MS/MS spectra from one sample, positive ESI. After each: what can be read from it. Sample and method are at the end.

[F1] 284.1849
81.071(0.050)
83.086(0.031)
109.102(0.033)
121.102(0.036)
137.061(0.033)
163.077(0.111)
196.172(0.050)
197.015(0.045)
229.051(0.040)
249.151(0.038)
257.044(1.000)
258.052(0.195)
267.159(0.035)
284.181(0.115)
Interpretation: Composition C15H26NO4+; not identified further. A better scan would help confirm this. Some main peaks are unassigned, so the spectrum may be mixed. tR 3.7 min.

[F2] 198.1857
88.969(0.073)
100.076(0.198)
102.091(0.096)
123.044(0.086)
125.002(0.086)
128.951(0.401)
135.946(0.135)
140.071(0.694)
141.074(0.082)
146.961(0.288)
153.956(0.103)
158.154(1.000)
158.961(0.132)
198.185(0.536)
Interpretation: Fragments with one fitting formula: 158.154 C9H20NO+. tR 4.0 min.

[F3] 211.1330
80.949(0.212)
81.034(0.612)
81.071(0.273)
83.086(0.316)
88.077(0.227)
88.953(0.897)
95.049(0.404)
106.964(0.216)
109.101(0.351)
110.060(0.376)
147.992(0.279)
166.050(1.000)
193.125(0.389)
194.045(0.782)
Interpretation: Composition C12H19O3+; not identified further. A better scan would help confirm this. Some main peaks are unassigned, so the spectrum may be mixed. tR 3.6 min.

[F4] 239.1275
103.077(0.142)
105.034(1.000) <C7H5O+>
106.037(0.081)
109.029(0.066)
163.075(0.842) <C10H11O2+ (loss of C3H8O2)>
164.081(0.105)
165.045(0.067)
166.036(0.071)
175.018(0.100)
189.013(0.157)
189.039(0.113)
194.032(0.103)
205.029(0.071)
217.032(0.363)
Interpretation: Likely formula C13H18O4 ([M+H]+, ion C13H19O4+). Likely class: Benzene and substituted derivatives. Estimated probability 0.80. tR 3.7 min.

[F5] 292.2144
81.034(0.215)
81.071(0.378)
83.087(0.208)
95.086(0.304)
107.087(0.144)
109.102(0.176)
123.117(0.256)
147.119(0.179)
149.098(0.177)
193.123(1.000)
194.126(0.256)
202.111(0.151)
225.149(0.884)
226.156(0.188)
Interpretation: Fragments with one fitting formula: 81.034 C5H5O+. tR 3.8 min.

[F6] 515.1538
109.029(0.040) <C6H5O2+>
127.040(0.033)
145.028(0.191) <C9H5O2+>
177.033(0.037)
177.055(1.000) <C10H9O3+>
178.058(0.141)
303.086(0.061) <C16H15O6+>
Interpretation: Likely formula C26H26O11 ([M+H]+, ion C26H27O11+). Likely class: Cinnamic acids and derivatives. Estimated probability 0.71. tR 3.7 min.
Chance of each structure for C26H28O12 [M+H-H2O]+: COc1cc(C=CC(=O)OC2C(O)C(O)C(O)C(OC(=O)C=Cc3ccc(O)c(OC)c3)C2O)ccc1O (0.09); COc1cc(C=CC(=O)OC2C(O)C(O)C(OC(=O)C=Cc3ccc(O)c(OC)c3)C(O)C2O)ccc1O (0.06); not listed (0.85)

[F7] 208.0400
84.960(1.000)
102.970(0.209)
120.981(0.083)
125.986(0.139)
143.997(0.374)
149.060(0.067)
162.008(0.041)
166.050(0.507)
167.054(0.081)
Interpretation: Likely calcium adduct ion: CaC7H10N3O2+. Estimated probability 0.80. tR 3.9 min.

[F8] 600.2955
81.070(0.086) <C6H9+>
95.086(0.071) <C7H11+>
168.084(0.157) <C9H14NS+>
231.043(0.072)
270.103(0.176) <C18H12N3+>
275.200(0.094) <C18H27O2+>
282.152(0.434) <C15H24NO2S+>
283.155(0.077)
350.215(0.144) <C20H32NO2S+>
368.226(0.106) <C20H34NO3S+>
384.171(0.363) <C18H28N2O5S+•>
385.177(0.138)
453.242(1.000) <C23H37N2O5S+>
454.245(0.310)
Interpretation: Ion formula probably C28H46N3O9S+. Another ion of the same compound would help confirm this. Estimated probability 0.67. tR 3.9 min.

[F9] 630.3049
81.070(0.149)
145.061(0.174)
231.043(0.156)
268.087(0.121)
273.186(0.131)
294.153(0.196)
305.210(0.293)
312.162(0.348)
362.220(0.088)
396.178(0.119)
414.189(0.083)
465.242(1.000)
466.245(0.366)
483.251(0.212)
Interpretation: Fragments with one fitting formula: 145.061 C5H9N2O3+, 81.070 C6H9+. tR 3.8 min.

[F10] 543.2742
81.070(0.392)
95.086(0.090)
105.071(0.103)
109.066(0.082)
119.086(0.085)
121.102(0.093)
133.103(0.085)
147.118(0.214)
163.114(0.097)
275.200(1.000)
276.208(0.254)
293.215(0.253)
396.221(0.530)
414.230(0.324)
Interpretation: Losses from the precursor: C5H7NO3 to 414.230. Fragments with one fitting formula: 119.086 C9H11+, 109.066 C7H9O+, 95.086 C7H11+, 81.070 C6H9+. tR 3.9 min.

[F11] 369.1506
79.055(0.187) <C6H7+>
81.071(0.056) <C6H9+>
83.086(0.044) <C6H11+>
91.055(0.035)
95.087(0.041)
107.086(0.339) <C8H11+>
109.066(0.037)
113.937(0.034)
124.087(1.000)
147.046(0.040)
238.107(0.039)
297.115(0.047)
309.130(0.327) <C14H22NaO6+ (loss of C2H4O2)>
310.134(0.047)
Interpretation: Likely formula C16H26O8 ([M+Na]+, ion C16H26NaO8+). A better scan would help confirm this. Estimated probability 0.84. tR 3.9 min.
Chance of each structure for C16H26O8 [M+Na]+: 3,6,8-triacetyloxyoctyl acetate, CC(=O)OCCC(CCC(CCOC(C)=O)OC(C)=O)OC(C)=O (0.29); [6-acetyloxy-2,5-bis(acetyloxymethyl)hexyl] acetate, CC(=O)OCC(CCC(COC(C)=O)COC(C)=O)COC(C)=O (0.06); (3,5,6-triacetyloxy-2-methylheptyl) acetate, CC(=O)OCC(C)C(CC(OC(C)=O)C(C)OC(C)=O)OC(C)=O (0.05); not listed (0.60)

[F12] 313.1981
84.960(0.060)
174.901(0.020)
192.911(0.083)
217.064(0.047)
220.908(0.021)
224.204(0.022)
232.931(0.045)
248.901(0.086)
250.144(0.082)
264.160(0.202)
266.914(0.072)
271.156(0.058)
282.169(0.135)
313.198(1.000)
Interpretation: No annotation. tR 3.7 min.

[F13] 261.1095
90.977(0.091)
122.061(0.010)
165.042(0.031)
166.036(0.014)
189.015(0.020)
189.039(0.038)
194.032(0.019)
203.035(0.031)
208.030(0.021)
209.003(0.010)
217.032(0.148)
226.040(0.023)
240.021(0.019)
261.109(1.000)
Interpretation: Ion formula probably C13H18NaO4+. Another ion of the same compound would help confirm this. tR 3.8 min.

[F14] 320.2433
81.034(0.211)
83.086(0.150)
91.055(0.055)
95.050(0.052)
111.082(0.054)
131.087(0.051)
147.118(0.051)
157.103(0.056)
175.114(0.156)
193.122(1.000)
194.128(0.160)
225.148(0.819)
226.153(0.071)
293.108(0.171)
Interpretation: Fragments with one fitting formula: 95.050 C6H7O+, 91.055 C7H7+. tR 3.8 min.

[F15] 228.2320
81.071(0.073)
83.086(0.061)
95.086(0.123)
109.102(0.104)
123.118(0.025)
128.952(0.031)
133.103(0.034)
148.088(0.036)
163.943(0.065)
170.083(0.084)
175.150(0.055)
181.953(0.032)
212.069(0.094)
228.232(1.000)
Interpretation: Ion formula probably C14H30NO+. tR 3.9 min.

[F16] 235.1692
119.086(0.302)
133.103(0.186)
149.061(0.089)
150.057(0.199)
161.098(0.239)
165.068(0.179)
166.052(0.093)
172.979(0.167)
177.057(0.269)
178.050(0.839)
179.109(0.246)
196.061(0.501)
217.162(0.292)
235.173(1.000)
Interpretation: Fragments with one fitting formula: 119.086 C9H11+. tR 3.9 min.

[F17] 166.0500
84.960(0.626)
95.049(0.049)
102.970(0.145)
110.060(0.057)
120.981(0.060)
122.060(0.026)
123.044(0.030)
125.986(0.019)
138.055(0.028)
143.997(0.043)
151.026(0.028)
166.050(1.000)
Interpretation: Likely calcium adduct ion: CaC2H12N3O3+. Estimated probability 0.59. tR 3.8 min.

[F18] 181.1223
93.070(0.036) <C7H9+ (loss of C4H8O2)>
95.086(0.058) <C7H11+ (loss of C4H6O2)>
107.086(0.094) <C8H11+ (loss of C3H6O2)>
113.964(0.336)
121.101(0.059) <C9H13+ (loss of C2H4O2)>
131.974(0.153)
135.117(0.209) <C10H15+ (loss of CH2O2)>
139.076(0.036) <C8H11O2+ (loss of C3H6)>
140.069(0.054)
141.959(0.063)
145.101(0.049) <C11H13+ (loss of 2 H2O)>
159.969(0.085)
163.112(0.168) <C11H15O+ (loss of H2O)>
181.122(1.000) <C11H17O2+ precursor>
Interpretation: Likely formula C11H16O2 ([M+H]+, ion C11H17O2+). Estimated probability 0.89. tR 3.9 min.

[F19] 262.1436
90.977(0.056)
189.091(0.360) <C12H13O2+ (loss of C3H7NO)>
190.094(0.057)
217.086(1.000) <C13H13O3+ (loss of C2H7N)>
218.089(0.173)
Interpretation: Ion formula probably C15H20NO3+. Estimated probability 0.80. tR 3.9 min.

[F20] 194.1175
81.034(0.031) <C5H5O+>
95.049(0.050) <C6H7O+ (loss of C5H9NO)>
107.049(0.041) <C7H7O+ (loss of C4H9NO)>
110.060(0.043) <C6H8NO+ (loss of C5H8O)>
113.964(0.133)
122.060(0.031) <C7H8NO+ (loss of C4H8O)>
131.974(0.067)
135.044(0.561) <C8H7O2+ (loss of C3H9N)>
136.047(0.062)
140.071(0.046) <C7H10NO2+ (loss of C4H6)>
150.055(0.384) <C8H8NO2+ (loss of C3H8)>
166.050(0.066)
178.050(0.626)
194.118(1.000) <C11H16NO2+ precursor>
Interpretation: Likely formula C11H15NO2 ([M+H]+, ion C11H16NO2+). Estimated probability 0.73. tR 3.8 min.

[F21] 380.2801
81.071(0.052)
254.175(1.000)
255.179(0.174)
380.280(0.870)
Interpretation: Candidate ion formulas, none certain: C22H38NO4+ (45% of fragment height). The first would be C22H37NO4 as [M+H]+. Under C22H38NO4+: fragments: 254.175 C14H24NO3+, 81.071 C6H9+. tR 3.9 min.

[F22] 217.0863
189.091(1.000) <C12H13O2+ (loss of CO)>
190.094(0.162)
217.086(0.531) <C13H13O3+ precursor>
Interpretation: Ion formula probably C13H13O3+. Estimated probability 0.63. tR 3.9 min.

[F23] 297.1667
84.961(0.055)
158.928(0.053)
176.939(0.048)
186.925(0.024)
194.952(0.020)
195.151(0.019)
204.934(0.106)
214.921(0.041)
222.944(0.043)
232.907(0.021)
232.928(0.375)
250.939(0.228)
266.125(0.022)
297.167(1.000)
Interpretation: Reads as inorganic or metal-containing ion. Estimated probability 0.80. tR 3.9 min.

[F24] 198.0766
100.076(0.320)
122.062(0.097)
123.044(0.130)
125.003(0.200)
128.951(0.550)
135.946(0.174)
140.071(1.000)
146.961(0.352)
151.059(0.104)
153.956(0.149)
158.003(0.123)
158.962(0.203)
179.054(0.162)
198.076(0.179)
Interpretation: Losses from the precursor: C2H5NO2 to 123.044. Fragments with one fitting formula: 123.044 C7H7O2+. tR 3.6 min.

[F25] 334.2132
228.094(0.073)
229.100(0.073)
229.137(0.086)
242.108(0.084)
257.104(0.057)
257.128(1.000) <C15H17N2O2+ (loss of C3H11NO)>
258.132(0.195)
289.144(0.059)
Interpretation: Ion formula probably C18H28N3O3+. Estimated probability 0.80. tR 3.6 min.

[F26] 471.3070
84.045(0.080) <C4H6NO+>
86.097(0.195) <C5H12N+>
123.118(0.168)
148.062(0.102)
162.078(0.062) <C9H10N2O+•>
202.110(0.274) <C12H14N2O+•>
324.220(0.106) <C21H28N2O+•>
331.190(0.067)
361.028(0.099)
365.000(0.064)
371.218(0.470) <C18H31N2O6+>
372.227(0.090) <C18H32N2O6+•>
444.980(0.066)
471.308(1.000) <C24H43N2O7+ precursor>
Interpretation: Ion formula probably C24H43N2O7+. A better scan would help confirm this. Estimated probability 0.81. tR 3.7 min.

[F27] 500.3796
79.055(0.032)
81.071(0.040) <C6H9+>
117.091(1.000) <C6H13O2+>
118.095(0.068)
140.069(0.036)
175.133(0.375) <C9H19O3+>
176.137(0.032)
233.178(0.132) <C15H23NO+•>
275.202(0.047)
287.121(0.032)
391.292(0.035)
447.353(0.055)
493.670(0.036)
Interpretation: [M+NH4]+ of C24H50O9, probably PPG (8), CC(O)COC(C)COC(C)COC(C)COC(C)COC(C)COC(C)COC(C)CO. Likely class: Organooxygen compounds. Estimated probability 0.73. tR 3.8 min.
Chance of each structure for C24H50O9 [M+NH4]+: PPG (8), CC(O)COC(C)COC(C)COC(C)COC(C)COC(C)COC(C)COC(C)CO (0.73); OCCCOCCCOCCCOCCCOCCCOCCCOCCCOCCCO (0.05); CC(O)COC(C)COC(C)COC(C)COCC(C)OCC(C)OCC(C)OCC(C)O (0.04); not listed (0.18)

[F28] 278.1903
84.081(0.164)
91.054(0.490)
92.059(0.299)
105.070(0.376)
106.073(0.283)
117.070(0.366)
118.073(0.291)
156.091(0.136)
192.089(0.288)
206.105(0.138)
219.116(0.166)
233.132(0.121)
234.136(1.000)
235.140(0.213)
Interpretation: Composition C20H24N+; not identified further. Some main peaks are unassigned, so the spectrum may be mixed. tR 3.8 min.

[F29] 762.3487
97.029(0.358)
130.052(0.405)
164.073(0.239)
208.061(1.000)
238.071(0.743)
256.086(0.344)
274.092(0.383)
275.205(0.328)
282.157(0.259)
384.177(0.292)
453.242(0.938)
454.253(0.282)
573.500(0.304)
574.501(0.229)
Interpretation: Fragments with one fitting formula: 97.029 C5H5O2+. tR 3.8 min.

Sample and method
Species: Zea mays with Bacillus subtilis
MS platform: Q-Exactive
Preparation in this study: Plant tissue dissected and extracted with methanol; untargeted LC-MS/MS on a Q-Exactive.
Extract: methanol
Material: corn plant tissue
Treatment: Bacillus subtilis inoculation
Project: Corn-Bacillus Interaction V
Tags: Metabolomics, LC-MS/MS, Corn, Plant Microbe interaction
